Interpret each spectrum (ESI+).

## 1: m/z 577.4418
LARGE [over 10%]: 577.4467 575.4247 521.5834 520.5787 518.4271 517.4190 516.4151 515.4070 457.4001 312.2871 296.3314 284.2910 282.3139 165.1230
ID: Best ion formula, uncertain: C35H61O6+. This scan alone may not settle the call. Some main peaks are unassigned, so the spectrum may be mixed. RT = 10.5 min

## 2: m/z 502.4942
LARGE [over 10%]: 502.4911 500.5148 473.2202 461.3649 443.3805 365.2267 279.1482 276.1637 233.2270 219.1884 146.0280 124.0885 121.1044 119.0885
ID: Best ion formula, uncertain: C32H65NNaO+. This ion alone may not settle the call. RT = 10.5 min

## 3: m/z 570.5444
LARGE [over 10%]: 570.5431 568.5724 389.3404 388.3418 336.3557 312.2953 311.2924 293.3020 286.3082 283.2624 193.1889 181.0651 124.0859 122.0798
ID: Ranked ion formulas (unconfirmed): C35H72NO4+ 0.54. If right, neutral C35H68O4, [M+NH4]+. Under C35H72NO4+: fragment formulas: 388.3418 C22H46NO4+, 311.2924 C20H39O2+, 286.3082 C18H40NO+, 283.2624 C18H35O2+. RT = 10.5 min

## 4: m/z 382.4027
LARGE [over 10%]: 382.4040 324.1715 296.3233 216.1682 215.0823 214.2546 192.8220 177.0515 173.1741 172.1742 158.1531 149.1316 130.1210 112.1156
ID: Peaks explained: 158.1531 C9H20NO+, 149.1316 C11H17+, 130.1210 C7H16NO+. Best ion formula, uncertain: C25H52NO+. RT = 10.6 min

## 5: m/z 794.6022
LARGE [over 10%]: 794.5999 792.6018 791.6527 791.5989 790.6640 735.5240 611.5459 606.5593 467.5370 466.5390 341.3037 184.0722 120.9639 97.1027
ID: Probably PC O-38:5, C46H84NO7P, as [M+H]+. RT = 10.6 min

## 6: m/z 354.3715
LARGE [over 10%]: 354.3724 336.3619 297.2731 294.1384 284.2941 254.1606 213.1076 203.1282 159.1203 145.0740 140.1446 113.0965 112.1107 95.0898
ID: Neutral losses: H2O to 336.3619. Fragments: 336.3619 C23H46N+, 284.2941 C18H38NO+, 113.0965 C7H13O+, 112.1107 C7H14N+. Best ion formula, uncertain: C23H48NO+. Some main peaks are unassigned, so the spectrum may be mixed. RT = 10.6 min

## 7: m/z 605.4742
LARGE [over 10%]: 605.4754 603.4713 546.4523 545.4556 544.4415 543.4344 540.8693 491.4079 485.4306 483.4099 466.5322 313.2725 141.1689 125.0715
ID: Neutral losses: C2H4O2 to 545.4556. Small ions: 125.0715 C6H9N2O+. RT = 10.8 min

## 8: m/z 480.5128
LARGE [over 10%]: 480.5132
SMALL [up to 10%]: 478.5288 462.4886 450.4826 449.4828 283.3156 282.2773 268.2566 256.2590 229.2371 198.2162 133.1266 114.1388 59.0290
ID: Best ion formula, uncertain: C32H66NO+. This scan alone may not settle the call. RT = 10.8 min

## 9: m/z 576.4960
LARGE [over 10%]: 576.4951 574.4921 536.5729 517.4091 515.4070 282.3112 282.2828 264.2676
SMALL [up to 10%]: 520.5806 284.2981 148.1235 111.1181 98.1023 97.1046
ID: Best ion formula, uncertain: C36H66NO4+. RT = 10.9 min

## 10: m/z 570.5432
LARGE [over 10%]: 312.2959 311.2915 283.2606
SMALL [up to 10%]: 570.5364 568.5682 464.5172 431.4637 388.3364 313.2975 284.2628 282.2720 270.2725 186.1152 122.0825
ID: Ranked ion formulas (unconfirmed): C35H72NO4+ 0.61. If right, neutral C35H68O4, [M+NH4]+. Under C35H72NO4+: assigned ions: 464.5172 C32H66N+, 311.2915 C20H39O2+, 283.2606 C18H35O2+. RT = 11.0 min

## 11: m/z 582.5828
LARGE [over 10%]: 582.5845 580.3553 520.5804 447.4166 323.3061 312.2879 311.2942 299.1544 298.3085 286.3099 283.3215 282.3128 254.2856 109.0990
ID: Ranked ion formulas (unconfirmed): C37H76NO3+ 0.37. RT = 11.1 min

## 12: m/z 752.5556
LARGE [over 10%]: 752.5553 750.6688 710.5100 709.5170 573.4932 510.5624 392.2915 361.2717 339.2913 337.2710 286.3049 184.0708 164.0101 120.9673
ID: Neutral losses: C3H6 to 710.5100. Main product ions: 710.5100 C40H73NO7P+, 709.5170 C41H74O7P+, 510.5624 C34H72NO+, 361.2717 C23H37O3+, 164.0101 C4H7NO4P+, 120.9673 C2H2O4P+. Best ion formula, uncertain: C43H79NO7P+. Confidence 0.61. RT = 11.1 min

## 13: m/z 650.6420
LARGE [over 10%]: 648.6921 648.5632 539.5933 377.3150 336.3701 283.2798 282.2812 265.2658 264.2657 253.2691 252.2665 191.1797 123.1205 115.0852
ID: Assigned ions: 264.2657 C18H34N+, 252.2665 C17H34N+, 191.1797 C14H23+. Likely formula C42H83NO3 ([M+H]+, ion C42H84NO3+). Some main peaks are unassigned, so the spectrum may be mixed. RT = 11.1 min

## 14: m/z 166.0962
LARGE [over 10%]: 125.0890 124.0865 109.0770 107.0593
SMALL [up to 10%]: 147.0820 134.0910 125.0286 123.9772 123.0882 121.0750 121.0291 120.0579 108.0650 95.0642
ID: Neutral losses: C2H2O to 124.0865. Likely formula C8H11N3O ([M+H]+, ion C8H12N3O+). This scan alone may not settle the call. Confidence 0.81. RT = 11.2 min.
Structure candidates for C8H11N3O [M+H]+, most likely first: 0.06 CC(=O)Nc1ccc(C)c(N)n1 (in silico); 0.05 CC(=O)Nc1nc(N)ccc1C (in silico); 0.03 CC(=O)Nc1cc(C)cc(N)n1 (in silico); 0.86 none of these

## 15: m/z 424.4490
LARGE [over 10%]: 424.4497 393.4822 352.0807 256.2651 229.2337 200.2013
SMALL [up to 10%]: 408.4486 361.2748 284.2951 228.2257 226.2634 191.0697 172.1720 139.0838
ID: Best ion formula, uncertain: C28H58NO+. This scan alone may not settle the call. RT = 11.2 min

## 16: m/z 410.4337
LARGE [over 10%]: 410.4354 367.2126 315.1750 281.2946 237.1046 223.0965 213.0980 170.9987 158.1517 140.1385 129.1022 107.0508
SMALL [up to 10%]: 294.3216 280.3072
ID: Best ion formula, uncertain: C27H56NO+. Some main peaks are unassigned, so the spectrum may be mixed. RT = 11.2 min

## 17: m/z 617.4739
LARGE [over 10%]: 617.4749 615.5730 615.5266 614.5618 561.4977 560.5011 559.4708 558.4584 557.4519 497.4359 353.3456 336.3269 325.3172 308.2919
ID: Neutral losses: C2H4O2 to 557.4519. Fragments: 557.4519 C36H61O4+, 497.4359 C34H57O2+. Best ion formula, uncertain: C38H65O6+. RT = 11.2 min

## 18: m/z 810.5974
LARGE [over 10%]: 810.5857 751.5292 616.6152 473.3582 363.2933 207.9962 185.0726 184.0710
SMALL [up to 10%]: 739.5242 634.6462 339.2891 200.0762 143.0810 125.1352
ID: Neutral losses: C3H9N to 751.5292. Fragments: 751.5292 C43H76O8P+, 473.3582 C30H49O4+. Likely formula C46H84NO8P ([M+H]+, ion C46H85NO8P+). Confidence 0.81. RT = 11.2 min

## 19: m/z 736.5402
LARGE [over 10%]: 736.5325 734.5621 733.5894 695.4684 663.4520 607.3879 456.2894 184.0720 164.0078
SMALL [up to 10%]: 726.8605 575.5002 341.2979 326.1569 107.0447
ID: Best ion formula, uncertain: C39H79NO9P+. This scan alone may not settle the call. RT = 11.3 min

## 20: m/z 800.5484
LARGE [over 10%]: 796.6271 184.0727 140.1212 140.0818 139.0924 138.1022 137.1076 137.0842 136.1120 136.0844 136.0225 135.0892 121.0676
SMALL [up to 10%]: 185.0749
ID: Best ion formula, uncertain: C42H79N3O9P+. This ion alone may not settle the call. Confidence 0.51. RT = 11.4 min

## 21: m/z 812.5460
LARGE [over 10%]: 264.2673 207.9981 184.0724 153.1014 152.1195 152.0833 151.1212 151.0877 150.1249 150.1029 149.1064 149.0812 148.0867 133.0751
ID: Small ions: 149.1064 C9H13N2+, 133.0751 C8H9N2+. RT = 11.4 min

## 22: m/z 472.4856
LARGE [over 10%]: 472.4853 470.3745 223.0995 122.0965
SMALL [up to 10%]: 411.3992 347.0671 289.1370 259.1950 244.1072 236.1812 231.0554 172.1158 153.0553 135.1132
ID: Small ions: 122.0965 C8H12N+. RT = 11.5 min

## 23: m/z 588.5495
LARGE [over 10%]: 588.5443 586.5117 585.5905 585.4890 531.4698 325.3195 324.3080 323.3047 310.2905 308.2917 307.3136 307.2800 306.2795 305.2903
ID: Best ion formula, uncertain: C38H71N2O2+. The selected precursor is its M+1 isotope peak. Confidence 0.55. RT = 11.6 min

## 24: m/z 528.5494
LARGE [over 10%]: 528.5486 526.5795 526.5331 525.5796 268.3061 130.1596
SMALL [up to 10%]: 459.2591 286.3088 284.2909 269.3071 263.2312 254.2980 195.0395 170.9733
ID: Best ion formula, uncertain: C37H70N+. This scan alone may not settle the call. RT = 11.7 min

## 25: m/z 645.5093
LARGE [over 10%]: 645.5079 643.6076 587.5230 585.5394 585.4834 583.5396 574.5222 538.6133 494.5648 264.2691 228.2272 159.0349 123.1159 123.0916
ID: Small ions: 123.1159 C9H15+, 123.0916 C7H11N2+. RT = 11.8 min

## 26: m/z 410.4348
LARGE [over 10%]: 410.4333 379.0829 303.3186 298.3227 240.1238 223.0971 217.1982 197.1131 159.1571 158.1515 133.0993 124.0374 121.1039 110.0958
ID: Best ion formula, uncertain: C27H56NO+. This scan alone may not settle the call. Some main peaks are unassigned, so the spectrum may be mixed. RT = 11.8 min

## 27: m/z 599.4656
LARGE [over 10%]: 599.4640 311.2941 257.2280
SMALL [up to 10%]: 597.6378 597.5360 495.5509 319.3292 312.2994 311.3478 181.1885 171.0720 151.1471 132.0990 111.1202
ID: Small ions: 151.1471 C11H19+. RT = 11.8 min

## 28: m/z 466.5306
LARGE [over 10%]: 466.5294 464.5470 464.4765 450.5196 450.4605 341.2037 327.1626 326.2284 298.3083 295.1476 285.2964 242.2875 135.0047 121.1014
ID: Best ion formula, uncertain: C32H68N+. This scan alone may not settle the call. Some main peaks are unassigned, so the spectrum may be mixed. RT = 12.1 min

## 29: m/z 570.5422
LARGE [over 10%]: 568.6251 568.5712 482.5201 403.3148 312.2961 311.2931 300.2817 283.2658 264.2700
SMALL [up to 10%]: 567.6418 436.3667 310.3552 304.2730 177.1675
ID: Best ion formula, uncertain: C35H72NO4+. Confidence 0.78. RT = 12.1 min

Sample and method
Species: Homo sapiens
MS platform: maXis
This injection: clinical group: cystic fibrosis; material: cystic fibrosis sputum; dose: pH 7; treatment: culture in medium at set pH
Data set: WinCF pH Experiment Dec 2015
Tags: Cystic Fibrosis
